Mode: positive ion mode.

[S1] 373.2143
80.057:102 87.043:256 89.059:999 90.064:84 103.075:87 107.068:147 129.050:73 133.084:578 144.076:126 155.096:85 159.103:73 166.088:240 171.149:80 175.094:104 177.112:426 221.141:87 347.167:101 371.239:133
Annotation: Probably not a sample metabolite as such: magnesium adduct ion, MgC11H33N4O8+. (p = 0.58). Elutes at 148 s.

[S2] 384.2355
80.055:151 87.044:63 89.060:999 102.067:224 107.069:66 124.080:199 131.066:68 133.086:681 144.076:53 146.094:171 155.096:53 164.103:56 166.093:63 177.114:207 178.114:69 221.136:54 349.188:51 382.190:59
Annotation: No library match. Formula: undetermined. Low-mass fragments fit 144.076 C5H10N3O2+, 107.069 C4H11O3+, 89.060 C4H9O2+, 87.044 C4H7O2+. Elutes at 150 s.

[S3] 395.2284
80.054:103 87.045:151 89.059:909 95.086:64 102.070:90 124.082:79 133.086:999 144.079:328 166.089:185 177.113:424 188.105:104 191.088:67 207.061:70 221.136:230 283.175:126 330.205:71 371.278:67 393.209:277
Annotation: Ion formula probably C18H35O9+. A better scan would help confirm this. (p = 0.58). Elutes at 150 s.
Fragment ions: 87.045 = C4H7O2+; 89.059 = C4H9O2+; 95.086 = C7H11+; 133.086 = C6H13O3+; 177.113 = C8H17O4+; 283.175 = C12H27O7+

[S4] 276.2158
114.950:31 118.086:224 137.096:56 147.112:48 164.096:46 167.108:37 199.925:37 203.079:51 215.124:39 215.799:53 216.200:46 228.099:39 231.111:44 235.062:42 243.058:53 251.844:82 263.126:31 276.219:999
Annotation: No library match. Formula: undetermined. Low-mass fragments fit 118.086 C5H12NO2+. Elutes at 154 s.

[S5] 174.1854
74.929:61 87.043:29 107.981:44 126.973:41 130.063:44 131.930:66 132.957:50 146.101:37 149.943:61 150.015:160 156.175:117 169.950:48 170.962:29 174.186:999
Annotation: Ion formula probably C10H24NO+. Elutes at 158 s.

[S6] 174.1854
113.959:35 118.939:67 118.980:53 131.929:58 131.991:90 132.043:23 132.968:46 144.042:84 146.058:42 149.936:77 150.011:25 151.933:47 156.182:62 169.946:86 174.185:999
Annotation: Ion formula probably C10H24NO+. A better scan would help confirm this. Elutes at 159 s.

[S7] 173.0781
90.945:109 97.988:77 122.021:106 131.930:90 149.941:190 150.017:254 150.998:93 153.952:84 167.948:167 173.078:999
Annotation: Ion formula C6H14NaO4+; adduct and structure open. Another ion of the same compound would help confirm this. Elutes at 160 s.

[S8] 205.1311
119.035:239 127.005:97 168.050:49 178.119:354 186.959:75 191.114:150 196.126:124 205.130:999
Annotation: Ion formula C10H18N2NaO+; adduct and structure open. A better scan would help confirm this. Elutes at 161 s.

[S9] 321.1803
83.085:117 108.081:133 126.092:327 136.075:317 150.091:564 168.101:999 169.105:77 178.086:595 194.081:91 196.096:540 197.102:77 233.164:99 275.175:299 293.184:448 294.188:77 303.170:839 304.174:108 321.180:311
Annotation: Likely formula C17H24N2O4 ([M+H]+, ion C17H25N2O4+). (p = 0.90). Elutes at 162 s.
Fragment ions: 83.085 = C6H11+; 108.081 = C7H10N+; 126.092 = C7H12NO+; 136.075 = C8H10NO+; 150.091 = C9H12NO+; 178.086 = C10H12NO2+; 194.081 = C10H12NO3+; 196.096 = C10H14NO3+; 233.164 = C14H21N2O+; 275.175 = C16H23N2O2+; 303.170 = C17H23N2O3+; 321.180 = C17H25N2O4+ (precursor)

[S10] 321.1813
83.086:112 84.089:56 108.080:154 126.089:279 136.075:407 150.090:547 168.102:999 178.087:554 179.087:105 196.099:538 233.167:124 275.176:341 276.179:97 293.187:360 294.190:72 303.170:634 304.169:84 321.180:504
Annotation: Likely formula C17H24N2O4 ([M+H]+, ion C17H25N2O4+). (p = 0.89). Elutes at 163 s.
Fragment ions: 83.086 = C6H11+; 108.080 = C7H10N+; 136.075 = C8H10NO+; 168.102 = C9H14NO2+; 178.087 = C10H12NO2+; 275.176 = C16H23N2O2+; 293.187 = C16H25N2O3+; 303.170 = C17H23N2O3+; 321.180 = C17H25N2O4+ (precursor)

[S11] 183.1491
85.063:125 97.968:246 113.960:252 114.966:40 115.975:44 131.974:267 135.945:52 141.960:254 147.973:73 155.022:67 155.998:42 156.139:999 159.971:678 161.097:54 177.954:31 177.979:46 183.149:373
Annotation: Ion formula C10H19N2O+; adduct and structure open. A better scan would help confirm this. Some main peaks are unassigned, so the spectrum may be mixed. Elutes at 163 s.

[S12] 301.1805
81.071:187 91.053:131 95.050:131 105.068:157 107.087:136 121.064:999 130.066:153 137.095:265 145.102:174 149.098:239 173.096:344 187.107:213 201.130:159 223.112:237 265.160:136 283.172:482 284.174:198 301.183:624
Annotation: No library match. Formula: undetermined. Precursor loses 2 H2O to 265.160. Elutes at 164 s.

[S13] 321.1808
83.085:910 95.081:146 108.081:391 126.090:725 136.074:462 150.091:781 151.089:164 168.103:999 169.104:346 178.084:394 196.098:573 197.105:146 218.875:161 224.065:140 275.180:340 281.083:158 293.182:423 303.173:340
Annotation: Ion formula C17H25N2O4+; adduct and structure open. A better scan would help confirm this. Elutes at 164 s.

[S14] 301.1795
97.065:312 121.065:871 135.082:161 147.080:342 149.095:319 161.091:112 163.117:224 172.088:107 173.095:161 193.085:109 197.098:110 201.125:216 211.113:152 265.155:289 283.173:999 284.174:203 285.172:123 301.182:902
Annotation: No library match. Formula: undetermined. Low-mass fragments fit 121.065 C8H9O+, 97.065 C6H9O+. Elutes at 166 s.

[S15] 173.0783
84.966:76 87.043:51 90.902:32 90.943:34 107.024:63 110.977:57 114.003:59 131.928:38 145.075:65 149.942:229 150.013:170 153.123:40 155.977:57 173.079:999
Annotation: Ion formula probably C6H14NaO4+. Another ion of the same compound would help confirm this. Elutes at 166 s.

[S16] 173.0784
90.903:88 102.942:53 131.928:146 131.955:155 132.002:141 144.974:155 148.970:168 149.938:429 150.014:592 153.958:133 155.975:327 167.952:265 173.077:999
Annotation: Ion formula probably C6H14NaO4+. Another ion of the same compound would help confirm this. Some main peaks are unassigned, so the spectrum may be mixed. Elutes at 167 s.

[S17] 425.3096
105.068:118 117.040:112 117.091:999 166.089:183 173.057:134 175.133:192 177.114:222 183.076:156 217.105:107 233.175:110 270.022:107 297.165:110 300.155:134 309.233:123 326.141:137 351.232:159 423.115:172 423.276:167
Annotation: [M+H]+ of C21H44O8, probably PPG (7), CC(O)COC(C)COC(C)COC(C)COC(C)COC(C)COC(C)CO. Some main peaks are unassigned, so the spectrum may be mixed. Elutes at 169 s.

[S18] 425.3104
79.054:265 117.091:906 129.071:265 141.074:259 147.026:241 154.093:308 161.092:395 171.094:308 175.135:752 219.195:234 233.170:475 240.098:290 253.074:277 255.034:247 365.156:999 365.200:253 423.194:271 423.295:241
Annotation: Ion formula probably C21H45O8+. Some main peaks are unassigned, so the spectrum may be mixed. Elutes at 171 s.

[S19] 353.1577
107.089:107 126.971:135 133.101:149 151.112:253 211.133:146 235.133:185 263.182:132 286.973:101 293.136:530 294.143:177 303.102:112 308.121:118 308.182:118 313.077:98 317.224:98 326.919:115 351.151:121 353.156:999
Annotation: Ion formula probably C16H26NaO7+. A better scan would help confirm this. Elutes at 176 s.

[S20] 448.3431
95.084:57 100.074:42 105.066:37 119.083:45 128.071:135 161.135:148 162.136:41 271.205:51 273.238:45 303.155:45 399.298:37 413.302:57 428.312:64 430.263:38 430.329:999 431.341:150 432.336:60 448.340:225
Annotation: Ion formula probably C27H46NO4+. (p = 0.57). Elutes at 176 s.
Fragment ions: 128.071 = C6H10NO2+; 271.205 = C19H27O+; 430.329 = C27H44NO3+

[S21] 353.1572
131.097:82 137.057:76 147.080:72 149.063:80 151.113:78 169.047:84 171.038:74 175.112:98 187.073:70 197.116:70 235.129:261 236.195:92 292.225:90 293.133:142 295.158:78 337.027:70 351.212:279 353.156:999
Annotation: Ion formula probably C16H26NaO7+. A better scan would help confirm this. Elutes at 177 s.

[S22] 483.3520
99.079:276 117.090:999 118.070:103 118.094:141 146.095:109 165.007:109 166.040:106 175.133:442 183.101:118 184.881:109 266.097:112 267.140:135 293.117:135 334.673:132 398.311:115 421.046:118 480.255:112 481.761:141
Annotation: [M+H]+ of C24H50O9, probably PPG (8), CC(O)COC(C)COC(C)COC(C)COC(C)COC(C)COC(C)COC(C)CO. Elutes at 178 s.

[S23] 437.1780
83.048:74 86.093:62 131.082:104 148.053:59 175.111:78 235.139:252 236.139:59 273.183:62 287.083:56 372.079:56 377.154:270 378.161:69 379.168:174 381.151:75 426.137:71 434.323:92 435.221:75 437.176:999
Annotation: Ion formula probably C20H30NaO9+. A better scan would help confirm this. Elutes at 178 s.

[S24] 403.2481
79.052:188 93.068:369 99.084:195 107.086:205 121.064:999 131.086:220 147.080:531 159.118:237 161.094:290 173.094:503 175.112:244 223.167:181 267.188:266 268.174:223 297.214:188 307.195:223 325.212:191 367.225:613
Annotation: Ion formula C24H35O5+; adduct and structure open. Elutes at 178 s.

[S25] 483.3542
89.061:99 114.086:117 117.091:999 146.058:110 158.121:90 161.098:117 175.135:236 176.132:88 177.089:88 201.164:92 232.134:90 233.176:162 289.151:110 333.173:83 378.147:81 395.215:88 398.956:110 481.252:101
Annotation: [M+H]+ of C24H50O9, probably PPG (8), CC(O)COC(C)COC(C)COC(C)COC(C)COC(C)COC(C)COC(C)CO. A better scan would help confirm this. (p = 0.77). Elutes at 179 s.
Candidates for C24H50O9 [M+H]+, with the chance of each: 77% PPG (8), CC(O)COC(C)COC(C)COC(C)COC(C)COC(C)COC(C)COC(C)CO; 3% CC(O)COC(C)COC(C)COC(C)COCC(C)OCC(C)OCC(C)OCC(C)O; 20% other
Fragment ions: 117.091 = C6H13O2+; 201.164 = C15H21+

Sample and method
Organism or sample type: Homo sapiens
Acquired on: maXis
Preparation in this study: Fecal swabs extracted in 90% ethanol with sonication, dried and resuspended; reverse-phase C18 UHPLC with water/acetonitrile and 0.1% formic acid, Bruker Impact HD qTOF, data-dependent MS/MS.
This injection: material: feces (swab extract); extract: 90% ethanol
Title: AMG 500 09202016
Keywords: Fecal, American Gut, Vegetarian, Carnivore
